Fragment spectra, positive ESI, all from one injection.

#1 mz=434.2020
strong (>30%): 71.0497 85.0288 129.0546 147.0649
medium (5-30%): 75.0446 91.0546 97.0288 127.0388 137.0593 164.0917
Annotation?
[M+NH4]+ of C19H28O10; a weak lead is CC1OC(OC2C(OCc3ccccc3)OC(CO)C(O)C2O)C(O)C(O)C1O or something close to it. Class: Organooxygen compounds. Confidence 0.52. It comes off at 3.9 min.
Structure candidates for C19H28O10 [M+NH4]+, most likely first: hydrangeifolin I, CC1OC(OCC2OC(OCc3ccccc3)C(O)C(O)C2O)C(O)C(O)C1O 0.15 | CC1OC(OC2C(OCc3ccccc3)OC(CO)C(O)C2O)C(O)C(O)C1O 0.12 | none of these 0.73
Annotated peaks: 164.0917: C6H14NO4+ | 147.0649: C6H11O4+ | 137.0593: C8H9O2+ | 129.0546: C6H9O3+ | 127.0388: C6H7O3+ | 97.0288: C5H5O2+ | 91.0546: C7H7+ | 85.0288: C4H5O2+ | 75.0446: C3H7O2+ | 71.0497: C4H7O+

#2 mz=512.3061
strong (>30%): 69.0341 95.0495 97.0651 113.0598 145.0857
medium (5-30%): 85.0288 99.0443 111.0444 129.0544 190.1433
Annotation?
Likely formula C23H42O11 ([M+NH4]+, ion C23H46NO11+). Class: Organooxygen compounds. Confidence 0.86. It comes off at 3.9 min.
Annotated peaks: 190.1433: C9H20NO3+ | 145.0857: C7H13O3+ | 129.0544: C6H9O3+ | 113.0598: C6H9O2+ | 111.0444: C6H7O2+ | 99.0443: C5H7O2+ | 97.0651: C6H9O+ | 95.0495: C6H7O+ | 85.0288: C4H5O2+ | 69.0341: C4H5O+

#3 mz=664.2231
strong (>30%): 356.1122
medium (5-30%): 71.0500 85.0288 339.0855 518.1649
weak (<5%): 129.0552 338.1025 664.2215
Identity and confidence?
Likely formula C31H37NO15 ([M+H]+, ion C31H38NO15+). Class: Flavonoids. Confidence 0.86. It comes off at 3.9 min.
Annotated peaks: 664.2215: C31H38NO15+ (precursor) | 518.1649: C25H28NO11+ loss of C6H10O4 | 356.1122: C19H18NO6+ | 339.0855: C19H15O6+ | 338.1025: C19H16NO5+ | 85.0288: C4H5O2+ | 71.0500: C4H7O+

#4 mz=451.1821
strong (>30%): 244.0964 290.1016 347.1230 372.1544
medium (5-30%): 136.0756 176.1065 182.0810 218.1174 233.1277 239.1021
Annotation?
Probably not a sample metabolite as such: calcium adduct ion, CaC13H35N2O12+. Confidence 0.55. It comes off at 3.9 min.

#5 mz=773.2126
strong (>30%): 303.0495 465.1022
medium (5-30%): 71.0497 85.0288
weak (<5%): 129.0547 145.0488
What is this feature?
Likely formula C33H40O21 ([M+H]+, ion C33H41O21+). Class: Flavonoids. Confidence 1.00. It comes off at 4.0 min.
Structure candidates for C33H40O21 [M+H]+, most likely first: CC1OC(OC2C(Oc3c(-c4ccc(O)c(O)c4)oc4cc(OC5OC(CO)C(O)C(O)C5O)cc(O)c4c3=O)OC(CO)C(O)C2O)C(O)C(O)C1O 0.08 | CC1OC(OCC2OC(Oc3c(-c4ccc(O)cc4)oc4cc(O)c(OC5OC(CO)C(O)C(O)C5O)c(O)c4c3=O)C(O)C(O)C2O)C(O)C(O)C1O 0.04 | CC1OC(OCC2OC(Oc3cc(O)c4c(=O)c(OC5OC(CO)C(O)C(O)C5O)c(-c5ccc(O)c(O)c5)oc4c3)C(O)C(O)C2O)C(O)C(O)C1O 0.03 | none of these 0.85
Annotated peaks: 465.1022: C21H21O12+ | 303.0495: C15H11O7+ | 129.0547: C6H9O3+ | 85.0288: C4H5O2+ | 71.0497: C4H7O+

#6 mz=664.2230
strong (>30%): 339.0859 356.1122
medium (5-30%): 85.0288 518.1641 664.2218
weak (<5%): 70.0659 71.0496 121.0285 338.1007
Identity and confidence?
Likely formula C31H37NO15 ([M+H]+, ion C31H38NO15+). Class: Flavonoids. Confidence 0.86. It comes off at 4.0 min.
Annotated peaks: 664.2218: C31H38NO15+ (precursor) | 356.1122: C19H18NO6+ | 339.0859: C19H15O6+ | 85.0288: C4H5O2+

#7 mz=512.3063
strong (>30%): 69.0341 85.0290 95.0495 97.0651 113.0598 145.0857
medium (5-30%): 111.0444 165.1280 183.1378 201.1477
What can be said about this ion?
Likely formula C23H42O11 ([M+NH4]+, ion C23H46NO11+). Class: Organooxygen compounds. Confidence 0.85. It comes off at 4.0 min.
Annotated peaks: 183.1378: C11H19O2+ | 165.1280: C11H17O+ | 145.0857: C7H13O3+ | 113.0598: C6H9O2+ | 111.0444: C6H7O2+ | 97.0651: C6H9O+ | 95.0495: C6H7O+ | 85.0290: C4H5O2+ | 69.0341: C4H5O+

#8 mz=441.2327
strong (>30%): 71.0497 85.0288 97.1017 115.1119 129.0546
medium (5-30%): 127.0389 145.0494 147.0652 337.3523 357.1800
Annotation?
Best ion formula, uncertain: C19H37O11+. Confidence 0.84. It comes off at 4.0 min.
Annotated peaks: 147.0652: C6H11O4+ | 145.0494: C6H9O4+ | 129.0546: C6H9O3+ | 127.0389: C6H7O3+ | 115.1119: C7H15O+ | 97.1017: C7H13+ | 85.0288: C4H5O2+ | 71.0497: C4H7O+

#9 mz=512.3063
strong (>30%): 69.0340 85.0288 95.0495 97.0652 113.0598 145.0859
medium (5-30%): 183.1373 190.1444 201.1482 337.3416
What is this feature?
Likely formula C23H42O11 ([M+NH4]+, ion C23H46NO11+). Class: Organooxygen compounds. Confidence 0.85. It comes off at 4.1 min.
Annotated peaks: 201.1482: C11H21O3+ | 190.1444: C9H20NO3+ | 183.1373: C11H19O2+ | 145.0859: C7H13O3+ | 113.0598: C6H9O2+ | 97.0652: C6H9O+ | 95.0495: C6H7O+ | 85.0288: C4H5O2+ | 69.0340: C4H5O+

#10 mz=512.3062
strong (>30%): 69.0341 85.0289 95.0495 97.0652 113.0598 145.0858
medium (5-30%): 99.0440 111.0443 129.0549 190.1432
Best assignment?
Likely formula C23H42O11 ([M+NH4]+, ion C23H46NO11+). Class: Organooxygen compounds. Confidence 0.86. It comes off at 4.1 min.
Annotated peaks: 190.1432: C9H20NO3+ | 145.0858: C7H13O3+ | 129.0549: C6H9O3+ | 113.0598: C6H9O2+ | 111.0443: C6H7O2+ | 99.0440: C5H7O2+ | 97.0652: C6H9O+ | 95.0495: C6H7O+ | 85.0289: C4H5O2+ | 69.0341: C4H5O+

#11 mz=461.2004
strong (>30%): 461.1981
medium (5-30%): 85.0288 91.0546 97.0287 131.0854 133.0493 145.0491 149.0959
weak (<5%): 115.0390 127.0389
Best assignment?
Fragments with one fitting formula: 131.0854 C10H11+, 115.0390 C5H7O3+, 97.0287 C5H5O2+, 91.0546 C7H7+, 85.0288 C4H5O2+. Often a marker: 91.0546 (benzyl or tropylium); isomers are possible. Formula candidates: C19H34NaO11+ 0.23; C25H33O6S+ 0.12. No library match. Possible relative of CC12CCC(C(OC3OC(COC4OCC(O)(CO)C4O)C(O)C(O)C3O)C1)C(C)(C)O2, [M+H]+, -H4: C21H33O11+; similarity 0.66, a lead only. It comes off at 4.1 min.

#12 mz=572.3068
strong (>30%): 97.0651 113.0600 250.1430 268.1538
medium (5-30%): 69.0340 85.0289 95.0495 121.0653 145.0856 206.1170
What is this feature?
Best ion formula, uncertain: C28H46NO11+. Confidence 0.87. It comes off at 4.1 min.
Annotated peaks: 268.1538: C14H22NO4+ | 250.1430: C14H20NO3+ | 206.1170: C12H16NO2+ | 145.0856: C7H13O3+ | 121.0653: C8H9O+ | 113.0600: C6H9O2+ | 97.0651: C6H9O+ | 95.0495: C6H7O+ | 85.0289: C4H5O2+ | 69.0340: C4H5O+

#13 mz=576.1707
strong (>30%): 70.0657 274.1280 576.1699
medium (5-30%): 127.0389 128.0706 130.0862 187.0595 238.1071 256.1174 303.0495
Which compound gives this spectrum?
Best ion formula, uncertain: C27H30NO13+. Class: Flavonoids. Confidence 0.89. It comes off at 4.1 min.
Annotated peaks: 576.1699: C27H30NO13+ (precursor) | 303.0495: C15H11O7+ | 274.1280: C12H20NO6+ | 256.1174: C12H18NO5+ | 238.1071: C12H16NO4+ | 187.0595: C8H11O5+ | 130.0862: C6H12NO2+ | 128.0706: C6H10NO2+ | 127.0389: C6H7O3+ | 70.0657: C4H8N+

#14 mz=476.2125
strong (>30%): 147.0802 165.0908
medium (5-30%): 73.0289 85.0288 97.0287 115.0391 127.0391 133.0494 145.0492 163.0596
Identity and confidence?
[M+NH4]+ of C21H30O11; a weak lead is Gein, C=CCc1ccc(OC2OC(COC3OCC(O)C(O)C3O)C(O)C(O)C2O)c(OC)c1 or something close to it. Class: Organooxygen compounds. Confidence 0.52. It comes off at 4.1 min.
Structure candidates for C21H30O11 [M+NH4]+, most likely first: Gein, C=CCc1ccc(OC2OC(COC3OCC(O)C(O)C3O)C(O)C(O)C2O)c(OC)c1 0.44 | none of these 0.56
Annotated peaks: 165.0908: C10H13O2+ | 163.0596: C6H11O5+ | 147.0802: C10H11O+ | 145.0492: C6H9O4+ | 133.0494: C5H9O4+ | 127.0391: C6H7O3+ | 115.0391: C5H7O3+ | 97.0287: C5H5O2+ | 85.0288: C4H5O2+ | 73.0289: C3H5O2+

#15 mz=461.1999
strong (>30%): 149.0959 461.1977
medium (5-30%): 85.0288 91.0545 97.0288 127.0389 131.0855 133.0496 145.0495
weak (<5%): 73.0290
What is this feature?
Formula candidates: C19H34NaO11+ 0.57; C25H33O6S+ 0.21; C21H33O11+ 0.16. Top candidate: [M+Na]+ of C19H34O11. Under C19H34NaO11+: fragment formulas: 149.0959 C10H13O+, 145.0495 C6H9O4+, 133.0496 C5H9O4+, 131.0855 C10H11+, 127.0389 C6H7O3+, 97.0288 C5H5O2+, 91.0545 C7H7+, 85.0288 C4H5O2+, 73.0290 C3H5O2+. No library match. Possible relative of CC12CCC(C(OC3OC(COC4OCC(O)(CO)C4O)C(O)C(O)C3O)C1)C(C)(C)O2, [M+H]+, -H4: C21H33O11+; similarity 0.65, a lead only. It comes off at 4.1 min.

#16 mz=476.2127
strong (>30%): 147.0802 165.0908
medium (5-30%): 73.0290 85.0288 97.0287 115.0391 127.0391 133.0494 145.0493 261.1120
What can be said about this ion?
[M+NH4]+ of C21H30O11; a weak lead is Gein, C=CCc1ccc(OC2OC(COC3OCC(O)C(O)C3O)C(O)C(O)C2O)c(OC)c1 or something close to it. Class: Organooxygen compounds. Confidence 0.52. It comes off at 4.1 min.
Structure candidates for C21H30O11 [M+NH4]+, most likely first: Gein, C=CCc1ccc(OC2OC(COC3OCC(O)C(O)C3O)C(O)C(O)C2O)c(OC)c1 0.44 | none of these 0.56
Annotated peaks: 261.1120: C15H17O4+ | 165.0908: C10H13O2+ | 147.0802: C10H11O+ | 145.0493: C6H9O4+ | 133.0494: C5H9O4+ | 127.0391: C6H7O3+ | 115.0391: C5H7O3+ | 97.0287: C5H5O2+ | 85.0288: C4H5O2+ | 73.0290: C3H5O2+

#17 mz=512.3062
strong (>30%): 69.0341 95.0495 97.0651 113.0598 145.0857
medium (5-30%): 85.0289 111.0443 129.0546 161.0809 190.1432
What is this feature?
Likely formula C23H42O11 ([M+NH4]+, ion C23H46NO11+). Class: Organooxygen compounds. Confidence 0.86. It comes off at 4.1 min.
Annotated peaks: 190.1432: C9H20NO3+ | 161.0809: C7H13O4+ | 145.0857: C7H13O3+ | 129.0546: C6H9O3+ | 113.0598: C6H9O2+ | 111.0443: C6H7O2+ | 97.0651: C6H9O+ | 95.0495: C6H7O+ | 85.0289: C4H5O2+ | 69.0341: C4H5O+

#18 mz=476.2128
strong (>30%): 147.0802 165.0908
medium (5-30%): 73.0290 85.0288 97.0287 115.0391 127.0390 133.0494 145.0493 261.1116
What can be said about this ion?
[M+NH4]+ of C21H30O11; a weak lead is Gein, C=CCc1ccc(OC2OC(COC3OCC(O)C(O)C3O)C(O)C(O)C2O)c(OC)c1 or something close to it. Class: Organooxygen compounds. Confidence 0.52. It comes off at 4.2 min.
Structure candidates for C21H30O11 [M+NH4]+, most likely first: Gein, C=CCc1ccc(OC2OC(COC3OCC(O)C(O)C3O)C(O)C(O)C2O)c(OC)c1 0.44 | none of these 0.56
Annotated peaks: 261.1116: C15H17O4+ | 165.0908: C10H13O2+ | 147.0802: C10H11O+ | 145.0493: C6H9O4+ | 133.0494: C5H9O4+ | 127.0390: C6H7O3+ | 115.0391: C5H7O3+ | 97.0287: C5H5O2+ | 85.0288: C4H5O2+ | 73.0290: C3H5O2+

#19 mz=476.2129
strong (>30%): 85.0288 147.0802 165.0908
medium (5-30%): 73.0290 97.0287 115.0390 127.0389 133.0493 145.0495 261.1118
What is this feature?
[M+NH4]+ of C21H30O11; a weak lead is Gein, C=CCc1ccc(OC2OC(COC3OCC(O)C(O)C3O)C(O)C(O)C2O)c(OC)c1 or something close to it. Class: Organooxygen compounds. Confidence 0.52. It comes off at 4.2 min.
Structure candidates for C21H30O11 [M+NH4]+, most likely first: Gein, C=CCc1ccc(OC2OC(COC3OCC(O)C(O)C3O)C(O)C(O)C2O)c(OC)c1 0.44 | none of these 0.56
Annotated peaks: 261.1118: C15H17O4+ | 165.0908: C10H13O2+ | 147.0802: C10H11O+ | 145.0495: C6H9O4+ | 133.0493: C5H9O4+ | 127.0389: C6H7O3+ | 115.0390: C5H7O3+ | 97.0287: C5H5O2+ | 85.0288: C4H5O2+ | 73.0290: C3H5O2+

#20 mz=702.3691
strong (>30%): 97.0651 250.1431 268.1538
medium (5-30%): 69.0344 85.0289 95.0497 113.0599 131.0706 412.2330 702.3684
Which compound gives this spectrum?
Best ion formula, uncertain: C34H56NO14+. Confidence 0.67. It comes off at 4.2 min.
Annotated peaks: 702.3684: C34H56NO14+ (precursor) | 412.2330: C21H34NO7+ | 268.1538: C14H22NO4+ | 250.1431: C14H20NO3+ | 131.0706: C6H11O3+ | 113.0599: C6H9O2+ | 97.0651: C6H9O+ | 95.0497: C6H7O+ | 85.0289: C4H5O2+ | 69.0344: C4H5O+

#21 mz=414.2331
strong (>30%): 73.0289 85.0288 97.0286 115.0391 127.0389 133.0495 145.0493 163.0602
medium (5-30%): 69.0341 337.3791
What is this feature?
[M+NH4]+ of C17H32O10; a weak lead is hexyl 6-O-pentopyranosylhexopyranoside, CCCCCCOC1OC(COC2OCC(O)C(O)C2O)C(O)C(O)C1O or something close to it. Class: Fatty Acyls. Confidence 0.53. It comes off at 4.2 min.
Structure candidates for C17H32O10 [M+NH4]+, most likely first: hexyl 6-O-pentopyranosylhexopyranoside, CCCCCCOC1OC(COC2OCC(O)C(O)C2O)C(O)C(O)C1O 0.42 | 1-Hexanol arabinosylglucoside, CCCCCCOC1OC(COC2OC(CO)C(O)C2O)C(O)C(O)C1O 0.09 | none of these 0.49
Annotated peaks: 163.0602: C6H11O5+ | 145.0493: C6H9O4+ | 133.0495: C5H9O4+ | 127.0389: C6H7O3+ | 115.0391: C5H7O3+ | 97.0286: C5H5O2+ | 85.0288: C4H5O2+ | 73.0289: C3H5O2+ | 69.0341: C4H5O+

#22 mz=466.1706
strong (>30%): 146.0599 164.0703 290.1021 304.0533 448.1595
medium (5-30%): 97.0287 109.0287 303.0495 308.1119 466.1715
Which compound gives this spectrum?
Best ion formula, uncertain: C22H28NO10+. Another ion of the same compound would help confirm this. Confidence 0.60. It comes off at 4.2 min.
Annotated peaks: 466.1715: C22H28NO10+ (precursor) | 448.1595: C22H26NO9+ loss of H2O | 308.1119: C15H18NO6+ loss of C7H10O4 | 303.0495: C15H11O7+ loss of C7H17NO3 | 290.1021: C15H16NO5+ loss of C7H12O5 | 164.0703: C9H10NO2+ | 146.0599: C9H8NO+ | 109.0287: C6H5O2+ | 97.0287: C5H5O2+

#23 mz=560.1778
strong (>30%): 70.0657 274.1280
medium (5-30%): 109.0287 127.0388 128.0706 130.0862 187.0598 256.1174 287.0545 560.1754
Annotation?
Best ion formula, uncertain: C27H30NO12+. This scan alone may not settle the call. Confidence 0.62. It comes off at 4.3 min.
Annotated peaks: 560.1754: C27H30NO12+ (precursor) | 287.0545: C15H11O6+ | 274.1280: C12H20NO6+ | 256.1174: C12H18NO5+ | 187.0598: C8H11O5+ | 130.0862: C6H12NO2+ | 128.0706: C6H10NO2+ | 127.0388: C6H7O3+ | 109.0287: C6H5O2+ | 70.0657: C4H8N+

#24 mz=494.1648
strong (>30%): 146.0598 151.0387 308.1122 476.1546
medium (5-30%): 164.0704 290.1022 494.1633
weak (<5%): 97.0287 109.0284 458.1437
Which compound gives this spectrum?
Likely formula C23H27NO11 ([M+H]+, ion C23H28NO11+). Confidence 0.86. It comes off at 4.4 min.
Annotated peaks: 494.1633: C23H28NO11+ (precursor) | 476.1546: C23H26NO10+ loss of H2O | 458.1437: C23H24NO9+ loss of 2 H2O | 308.1122: C15H18NO6+ loss of C8H10O5 | 290.1022: C15H16NO5+ | 164.0704: C9H10NO2+ | 151.0387: C8H7O3+ | 146.0598: C9H8NO+

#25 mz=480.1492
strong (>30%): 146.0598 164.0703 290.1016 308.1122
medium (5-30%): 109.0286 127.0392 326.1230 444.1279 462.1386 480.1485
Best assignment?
Likely formula C22H25NO11 ([M+H]+, ion C22H26NO11+). Confidence 0.77. It comes off at 4.4 min.
Annotated peaks: 480.1485: C22H26NO11+ (precursor) | 462.1386: C22H24NO10+ loss of H2O | 444.1279: C22H22NO9+ loss of 2 H2O | 326.1230: C15H20NO7+ loss of C7H6O4 | 308.1122: C15H18NO6+ loss of C7H8O5 | 290.1016: C15H16NO5+ loss of C7H10O6 | 164.0703: C9H10NO2+ | 146.0598: C9H8NO+ | 127.0392: C6H7O3+ | 109.0286: C6H5O2+

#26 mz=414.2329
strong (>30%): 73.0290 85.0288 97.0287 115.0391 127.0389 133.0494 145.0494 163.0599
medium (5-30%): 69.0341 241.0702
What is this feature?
[M+NH4]+ of C17H32O10; a weak lead is hexyl 6-O-pentopyranosylhexopyranoside, CCCCCCOC1OC(COC2OCC(O)C(O)C2O)C(O)C(O)C1O or something close to it. Class: Fatty Acyls. Confidence 0.53. It comes off at 4.4 min.
Structure candidates for C17H32O10 [M+NH4]+, most likely first: hexyl 6-O-pentopyranosylhexopyranoside, CCCCCCOC1OC(COC2OCC(O)C(O)C2O)C(O)C(O)C1O 0.42 | 1-Hexanol arabinosylglucoside, CCCCCCOC1OC(COC2OC(CO)C(O)C2O)C(O)C(O)C1O 0.09 | none of these 0.49
Annotated peaks: 163.0599: C6H11O5+ | 145.0494: C6H9O4+ | 133.0494: C5H9O4+ | 127.0389: C6H7O3+ | 115.0391: C5H7O3+ | 97.0287: C5H5O2+ | 85.0288: C4H5O2+ | 73.0290: C3H5O2+ | 69.0341: C4H5O+

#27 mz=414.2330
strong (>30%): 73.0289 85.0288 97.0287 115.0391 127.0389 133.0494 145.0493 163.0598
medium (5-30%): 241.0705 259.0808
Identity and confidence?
[M+NH4]+ of C17H32O10; a weak lead is hexyl 6-O-pentopyranosylhexopyranoside, CCCCCCOC1OC(COC2OCC(O)C(O)C2O)C(O)C(O)C1O or something close to it. Class: Fatty Acyls. Confidence 0.53. It comes off at 4.4 min.
Structure candidates for C17H32O10 [M+NH4]+, most likely first: hexyl 6-O-pentopyranosylhexopyranoside, CCCCCCOC1OC(COC2OCC(O)C(O)C2O)C(O)C(O)C1O 0.42 | 1-Hexanol arabinosylglucoside, CCCCCCOC1OC(COC2OC(CO)C(O)C2O)C(O)C(O)C1O 0.09 | none of these 0.49
Annotated peaks: 163.0598: C6H11O5+ | 145.0493: C6H9O4+ | 133.0494: C5H9O4+ | 127.0389: C6H7O3+ | 115.0391: C5H7O3+ | 97.0287: C5H5O2+ | 85.0288: C4H5O2+ | 73.0289: C3H5O2+

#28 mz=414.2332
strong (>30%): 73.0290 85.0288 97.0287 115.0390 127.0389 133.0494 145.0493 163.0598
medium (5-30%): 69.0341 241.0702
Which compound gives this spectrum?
[M+NH4]+ of C17H32O10; a weak lead is hexyl 6-O-pentopyranosylhexopyranoside, CCCCCCOC1OC(COC2OCC(O)C(O)C2O)C(O)C(O)C1O or something close to it. Class: Fatty Acyls. Confidence 0.53. It comes off at 4.5 min.
Structure candidates for C17H32O10 [M+NH4]+, most likely first: hexyl 6-O-pentopyranosylhexopyranoside, CCCCCCOC1OC(COC2OCC(O)C(O)C2O)C(O)C(O)C1O 0.42 | 1-Hexanol arabinosylglucoside, CCCCCCOC1OC(COC2OC(CO)C(O)C2O)C(O)C(O)C1O 0.09 | none of these 0.49
Annotated peaks: 163.0598: C6H11O5+ | 145.0493: C6H9O4+ | 133.0494: C5H9O4+ | 127.0389: C6H7O3+ | 115.0390: C5H7O3+ | 97.0287: C5H5O2+ | 85.0288: C4H5O2+ | 73.0290: C3H5O2+ | 69.0341: C4H5O+

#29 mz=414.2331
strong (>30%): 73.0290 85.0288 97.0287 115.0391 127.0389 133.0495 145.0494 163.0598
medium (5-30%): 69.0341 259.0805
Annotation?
[M+NH4]+ of C17H32O10; a weak lead is hexyl 6-O-pentopyranosylhexopyranoside, CCCCCCOC1OC(COC2OCC(O)C(O)C2O)C(O)C(O)C1O or something close to it. Class: Fatty Acyls. Confidence 0.53. It comes off at 4.5 min.
Structure candidates for C17H32O10 [M+NH4]+, most likely first: hexyl 6-O-pentopyranosylhexopyranoside, CCCCCCOC1OC(COC2OCC(O)C(O)C2O)C(O)C(O)C1O 0.42 | 1-Hexanol arabinosylglucoside, CCCCCCOC1OC(COC2OC(CO)C(O)C2O)C(O)C(O)C1O 0.09 | none of these 0.49
Annotated peaks: 163.0598: C6H11O5+ | 145.0494: C6H9O4+ | 133.0495: C5H9O4+ | 127.0389: C6H7O3+ | 115.0391: C5H7O3+ | 97.0287: C5H5O2+ | 85.0288: C4H5O2+ | 73.0290: C3H5O2+ | 69.0341: C4H5O+

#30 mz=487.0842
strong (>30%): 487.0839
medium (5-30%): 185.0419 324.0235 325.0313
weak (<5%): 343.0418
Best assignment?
[M+Na]+ of C21H20O12; a weak lead is Hyperoside, O=c1c(OC2OC(CO)C(O)C(O)C2O)c(-c2ccc(O)c(O)c2)oc2cc(O)cc(O)c12 or something close to it. Class: Flavonoids. Confidence 0.65. It comes off at 4.5 min.
Structure candidates for C21H20O12 [M+Na]+, most likely first: Hyperoside, O=c1c(OC2OC(CO)C(O)C(O)C2O)c(-c2ccc(O)c(O)c2)oc2cc(O)cc(O)c12 0.65 | Isoquercitroside, O=c1c(OC2OC(C(O)CO)C(O)C2O)c(-c2ccc(O)c(O)c2)oc2cc(O)cc(O)c12 0.08 | none of these 0.27
Annotated peaks: 487.0839: C21H20NaO12+ (precursor) | 325.0313: C15H10NaO7+ loss of C6H10O5 | 324.0235: C15H9NaO7+• | 185.0419: C6H10NaO5+

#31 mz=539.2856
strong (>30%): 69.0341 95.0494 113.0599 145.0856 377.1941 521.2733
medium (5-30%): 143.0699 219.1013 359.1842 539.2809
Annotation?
Likely formula C28H42O10 ([M+H]+, ion C28H43O10+). Confidence 0.79. It comes off at 4.8 min.
Structure candidates for C28H42O10 [M+H]+, most likely first: COC1CC(OC2CCC3(C)C4CCC5=COC6(C)OCC(OC(=O)C4CC(O)C3(O)C2)C56)OC(C)C1O 0.19 | none of these 0.81
Annotated peaks: 539.2809: C28H43O10+ (precursor) | 521.2733: C28H41O9+ loss of H2O | 359.1842: C21H27O5+ loss of C7H16O5 | 219.1013: C13H15O3+ | 145.0856: C7H13O3+ | 143.0699: C7H11O3+ | 113.0599: C6H9O2+ | 95.0494: C6H7O+ | 69.0341: C4H5O+

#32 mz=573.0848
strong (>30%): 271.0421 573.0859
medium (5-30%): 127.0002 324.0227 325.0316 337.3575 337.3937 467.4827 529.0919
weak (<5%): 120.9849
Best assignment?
[M+Na]+ of C24H22O15; a weak lead is Quercetin 3-O-malonylglucoside, O=C(O)CC(=O)OCC1OC(Oc2c(-c3ccc(O)c(O)c3)oc3cc(O)cc(O)c3c2=O)C(O)C(O)C1O or something close to it. This scan alone may not settle the call. Confidence 0.59. It comes off at 4.8 min.
Structure candidates for C24H22O15 [M+Na]+, most likely first: Quercetin 3-O-malonylglucoside, O=C(O)CC(=O)OCC1OC(Oc2c(-c3ccc(O)c(O)c3)oc3cc(O)cc(O)c3c2=O)C(O)C(O)C1O 0.18 | O=C(O)CC(=O)OCC1OC(Oc2cc3c(O)cc(=O)cc-3oc2-c2cc(O)c(O)c(O)c2)C(O)C(O)C1O 0.10 | none of these 0.72
Annotated peaks: 573.0859: C24H22NaO15+ (precursor) | 325.0316: C15H10NaO7+ | 324.0227: C15H9NaO7+• | 271.0421: C9H12NaO8+ | 127.0002: C3H4NaO4+

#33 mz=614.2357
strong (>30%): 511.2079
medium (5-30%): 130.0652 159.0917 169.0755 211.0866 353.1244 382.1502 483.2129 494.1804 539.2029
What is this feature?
Fragments with one fitting formula: 159.0917 C10H11N2+, 130.0652 C9H8N+. Often a marker: 130.0652 (indole methylene); isomers are possible. No confident formula. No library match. It comes off at 4.9 min.

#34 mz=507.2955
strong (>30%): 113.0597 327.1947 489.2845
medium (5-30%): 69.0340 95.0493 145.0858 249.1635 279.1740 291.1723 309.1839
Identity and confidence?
Likely formula C28H42O8 ([M+H]+, ion C28H43O8+). Class: Steroids and steroid derivatives. Confidence 0.86. It comes off at 5.0 min.
Structure candidates for C28H42O8 [M+H]+, most likely first: COC1CC(OC2CCC3(C)C(=CCC4C3C(=O)C3(O)OC(C)C5CCC4(O)C53C)C2)OC(C)C1O 0.07 | COC1CC(OC2CCC3(C)C(=CCC4(O)C3C(=O)C3OC(C)C5CCC4(O)C35C)C2)OC(C)C1O 0.06 | none of these 0.87
Annotated peaks: 489.2845: C28H41O7+ loss of H2O | 327.1947: C21H27O3+ loss of C7H16O5 | 249.1635: C19H21+ | 145.0858: C7H13O3+ | 113.0597: C6H9O2+ | 95.0493: C6H7O+ | 69.0340: C4H5O+

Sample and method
Species: Stapelia
Instrument: Orbitrap Fusion
Setting: botanical garden, adult live plants
Material: flower
Dataset: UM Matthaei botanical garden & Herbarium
Tags: Plant peptides
MassIVE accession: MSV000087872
